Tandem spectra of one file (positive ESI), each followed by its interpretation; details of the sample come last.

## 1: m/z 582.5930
[117.9595, 3]
[169.1571, 2]
[277.9211, 2]
[281.2950, 22] <C18H37N2+>
[282.2775, 100] <C18H36NO+>
[283.2807, 14]
[299.2697, 4] <C17H35N2O2+>
[299.3045, 27] <C18H39N2O+>
[537.5463, 3]
[538.5297, 3]
Identity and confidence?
Tentatively N-[2-(hexadecanoylamino)ethyl]octadecanamide, CCCCCCCCCCCCCCCCCC(=O)NCCNC(=O)CCCCCCCCCCCCCCC or a related isomer (C36H72N2O2, [M+NH4]+). Eluted at 627 s.
Possible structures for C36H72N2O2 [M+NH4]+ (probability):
- N-[2-(hexadecanoylamino)ethyl]octadecanamide, CCCCCCCCCCCCCCCCCC(=O)NCCNC(=O)CCCCCCCCCCCCCCC 69%
- none of these 31%

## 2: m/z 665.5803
[115.0862, 100] <C5H11N2O+>
[116.0714, 23] <C5H10NO2+>
[333.2926, 17] <C21H37N2O+>
[351.3001, 96] <C21H39N2O2+>
[352.2901, 23]
[365.3150, 27] <C22H41N2O2+>
[369.3071, 45]
[383.3232, 17] <C22H43N2O3+>
[411.3581, 25] <C24H47N2O3+>
[665.5771, 64] <precursor>
What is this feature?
Best ion formula, uncertain: C40H77N2O5+. Class: Carboxylic acids and derivatives. Eluted at 723 s.
Possible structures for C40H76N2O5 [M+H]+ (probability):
- CCCCCCCCCCCCCC(CC(=O)NC(CCCN)C(=O)O)OC(=O)CCCCCCCCCC1CC1CCCCCC 19%
- CCCCCCCCCC=CCCCCCCCC(=O)OC(CCCCCCCC)CCCCCCC(=O)NC(CCCN)C(=O)O 15%
- CCCCCCCCC=CCCCCCCCC(=O)OC(CCCCCCCC)CCCCCCCC(=O)NC(CCCN)C(=O)O 4%
- none of these 62%

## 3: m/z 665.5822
[97.1051, 9]
[115.0859, 100] <C5H11N2O+>
[116.0688, 24]
[333.2913, 10] <C21H37N2O+>
[351.2993, 25] <C21H39N2O2+>
[352.2895, 28]
[369.3175, 41]
[370.3227, 12]
[387.3205, 14] <C21H43N2O4+>
[665.5790, 28] <precursor>
What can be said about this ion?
Best ion formula, uncertain: C40H77N2O5+. Class: Carboxylic acids and derivatives. Eluted at 691 s.
Possible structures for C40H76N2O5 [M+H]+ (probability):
- CCCCCCCCCCCCCC(CC(=O)NC(CCCN)C(=O)O)OC(=O)CCCCCCCCCC1CC1CCCCCC 20%
- CCCCCCCCCC=CCCCCCCCC(=O)OC(CCCCCCCC)CCCCCCC(=O)NC(CCCN)C(=O)O 18%
- none of these 62%

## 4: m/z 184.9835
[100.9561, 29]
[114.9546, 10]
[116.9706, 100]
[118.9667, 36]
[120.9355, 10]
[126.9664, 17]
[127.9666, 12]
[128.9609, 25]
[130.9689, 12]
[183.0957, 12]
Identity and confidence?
Reads as inorganic or metal-containing ion. Eluted at 663 s.

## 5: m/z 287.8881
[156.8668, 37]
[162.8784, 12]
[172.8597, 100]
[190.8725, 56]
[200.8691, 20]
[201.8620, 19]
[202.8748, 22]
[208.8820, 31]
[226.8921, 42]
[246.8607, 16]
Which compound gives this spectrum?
Best ion formula, uncertain: C4H5Cl2KNO5S+. A better scan would help confirm this. Eluted at 752 s.

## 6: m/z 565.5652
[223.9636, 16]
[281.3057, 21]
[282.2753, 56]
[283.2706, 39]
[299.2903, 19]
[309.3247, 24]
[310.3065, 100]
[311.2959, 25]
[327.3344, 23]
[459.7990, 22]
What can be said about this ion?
Composition C36H73N2O2+; not identified further. A better scan would help confirm this. Much of the strong signal is not assigned to this ion. Eluted at 691 s.

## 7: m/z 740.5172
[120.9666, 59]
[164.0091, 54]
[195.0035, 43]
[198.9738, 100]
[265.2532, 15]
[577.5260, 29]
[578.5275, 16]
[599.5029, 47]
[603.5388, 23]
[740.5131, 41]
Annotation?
Best ion formula, uncertain: C39H76NNaO8P+. Eluted at 605 s.

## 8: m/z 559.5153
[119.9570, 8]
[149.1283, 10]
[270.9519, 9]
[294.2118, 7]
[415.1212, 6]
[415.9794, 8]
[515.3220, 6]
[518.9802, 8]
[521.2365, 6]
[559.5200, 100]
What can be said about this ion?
Composition C34H68N2NaO2+; not identified further. Another ion of the same compound would help confirm this. Eluted at 625 s.

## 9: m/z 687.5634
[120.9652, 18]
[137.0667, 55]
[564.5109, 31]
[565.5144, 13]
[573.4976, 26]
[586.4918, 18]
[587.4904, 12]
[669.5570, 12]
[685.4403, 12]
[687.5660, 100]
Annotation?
Composition C40H76N2NaO5+; not identified further. Another ion of the same compound would help confirm this. Eluted at 703 s.

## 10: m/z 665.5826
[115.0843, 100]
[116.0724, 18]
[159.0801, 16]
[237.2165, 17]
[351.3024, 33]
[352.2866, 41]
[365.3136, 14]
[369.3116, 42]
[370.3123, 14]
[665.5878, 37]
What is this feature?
Best ion formula, uncertain: C40H77N2O5+. Eluted at 657 s.

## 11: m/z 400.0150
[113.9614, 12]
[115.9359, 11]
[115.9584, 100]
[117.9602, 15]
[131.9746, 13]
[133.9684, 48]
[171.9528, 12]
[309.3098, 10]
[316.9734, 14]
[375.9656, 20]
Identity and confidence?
Reads as inorganic or metal-containing ion. A better scan would help confirm this. Eluted at 773 s.

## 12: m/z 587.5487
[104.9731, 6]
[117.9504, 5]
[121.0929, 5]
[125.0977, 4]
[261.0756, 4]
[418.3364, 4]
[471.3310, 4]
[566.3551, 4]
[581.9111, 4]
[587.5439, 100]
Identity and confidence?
Best ion formula, uncertain: C36H72N2NaO2+. Another ion of the same compound would help confirm this. Eluted at 686 s.

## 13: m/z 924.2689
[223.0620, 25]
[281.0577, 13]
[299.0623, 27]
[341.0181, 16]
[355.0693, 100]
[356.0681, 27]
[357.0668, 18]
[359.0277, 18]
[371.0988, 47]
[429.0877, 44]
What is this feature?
Reads as siloxane background ion. Eluted at 599 s.

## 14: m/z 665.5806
[115.0867, 100] <C5H11N2O+>
[116.0891, 27]
[133.1021, 17] <C10H13+>
[237.2202, 15] <C16H29O+>
[351.2961, 61]
[352.2743, 27]
[369.3092, 67] <C21H41N2O3+>
[549.4993, 15]
[564.5033, 16]
[665.5808, 41] <precursor>
Identity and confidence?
Best ion formula, uncertain: C40H77N2O5+. Class: Carboxylic acids and derivatives. Eluted at 627 s.
Possible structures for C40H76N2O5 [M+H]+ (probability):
- CCCCCCCCCC=CCCCCCCCC(=O)OC(CCCCCCCC)CCCCCCC(=O)NC(CCCN)C(=O)O 16%
- CCCCCCCCCCCCCC(CC(=O)NC(CCCN)C(=O)O)OC(=O)CCCCCCCCCC1CC1CCCCCC 12%
- none of these 72%

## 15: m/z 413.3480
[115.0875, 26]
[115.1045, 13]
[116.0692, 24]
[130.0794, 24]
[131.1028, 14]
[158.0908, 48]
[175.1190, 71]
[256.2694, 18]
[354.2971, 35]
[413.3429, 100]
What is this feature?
By mass alone: 116.0692 C5H10NO2+, 115.0875 C5H11N2O+. Eluted at 740 s.

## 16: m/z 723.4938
[445.2353, 21]
[513.3193, 23]
[551.5065, 21] <C35H67O4+>
[563.5120, 46]
[578.5316, 21]
[603.5357, 100] <C37H72NaO4+>
[604.5363, 71]
[605.5448, 20]
[625.5228, 86]
[723.4859, 37] <precursor>
Identity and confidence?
A weak lead: PA 36:2, C39H73O8P, [M+Na]+. Eluted at 612 s.

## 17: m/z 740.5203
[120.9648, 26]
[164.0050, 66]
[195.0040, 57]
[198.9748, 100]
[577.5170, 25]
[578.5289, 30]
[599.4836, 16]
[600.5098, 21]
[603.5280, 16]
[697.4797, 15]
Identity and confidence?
Best ion formula, uncertain: C39H76NNaO8P+. Eluted at 638 s.

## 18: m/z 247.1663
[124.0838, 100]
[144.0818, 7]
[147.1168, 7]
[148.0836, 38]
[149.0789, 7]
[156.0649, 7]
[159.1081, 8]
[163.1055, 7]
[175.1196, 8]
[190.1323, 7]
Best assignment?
Composition C12H19N6+; not identified further. A better scan would help confirm this. Much of the strong signal is not assigned to this ion. Eluted at 736 s.

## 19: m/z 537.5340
[101.9689, 3]
[197.0121, 3]
[254.2514, 3]
[281.2925, 18] <C18H37N2+>
[282.2800, 100] <C18H36NO+>
[283.2848, 21]
[284.2794, 3]
[299.3020, 18]
[300.3087, 4]
[379.7767, 3]
Identity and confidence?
Tentatively N-[2-(hexadecanoylamino)ethyl]hexadecanamide, CCCCCCCCCCCCCCCC(=O)NCCNC(=O)CCCCCCCCCCCCCCC or a related isomer (C34H68N2O2, [M+H]+). A better scan would help confirm this. Eluted at 627 s.
Possible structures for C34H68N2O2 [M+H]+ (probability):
- N-[2-(hexadecanoylamino)ethyl]hexadecanamide, CCCCCCCCCCCCCCCC(=O)NCCNC(=O)CCCCCCCCCCCCCCC 70%
- none of these 30%

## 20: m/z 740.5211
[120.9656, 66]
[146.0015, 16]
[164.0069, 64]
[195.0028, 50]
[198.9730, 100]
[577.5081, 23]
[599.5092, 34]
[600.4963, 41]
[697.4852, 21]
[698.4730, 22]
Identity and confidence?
Best ion formula, uncertain: C41H75NO8P+. Eluted at 668 s.

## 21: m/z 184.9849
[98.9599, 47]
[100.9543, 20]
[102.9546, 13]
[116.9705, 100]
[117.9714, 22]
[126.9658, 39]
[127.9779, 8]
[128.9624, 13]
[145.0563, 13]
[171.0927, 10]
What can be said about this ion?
Reads as inorganic or metal-containing ion. Eluted at 620 s.

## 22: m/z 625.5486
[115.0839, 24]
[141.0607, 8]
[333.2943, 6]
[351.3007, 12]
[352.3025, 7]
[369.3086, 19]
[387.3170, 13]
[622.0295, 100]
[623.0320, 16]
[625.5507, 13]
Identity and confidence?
Best ion formula, uncertain: C37H73N2O5+. Much of the strong signal is not assigned to this ion. Eluted at 718 s.

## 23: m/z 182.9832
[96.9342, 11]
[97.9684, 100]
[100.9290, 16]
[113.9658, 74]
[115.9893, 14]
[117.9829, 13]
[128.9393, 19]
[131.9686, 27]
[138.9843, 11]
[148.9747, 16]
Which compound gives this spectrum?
Reads as inorganic or metal-containing ion. A better scan would help confirm this. Eluted at 785 s.

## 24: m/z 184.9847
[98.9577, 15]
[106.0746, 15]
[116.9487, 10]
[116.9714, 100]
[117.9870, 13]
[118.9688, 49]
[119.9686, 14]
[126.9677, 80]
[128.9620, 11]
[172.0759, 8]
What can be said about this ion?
Reads as inorganic or metal-containing ion. Eluted at 686 s.

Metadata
Acquired on: maXis
Run type: blank
Method: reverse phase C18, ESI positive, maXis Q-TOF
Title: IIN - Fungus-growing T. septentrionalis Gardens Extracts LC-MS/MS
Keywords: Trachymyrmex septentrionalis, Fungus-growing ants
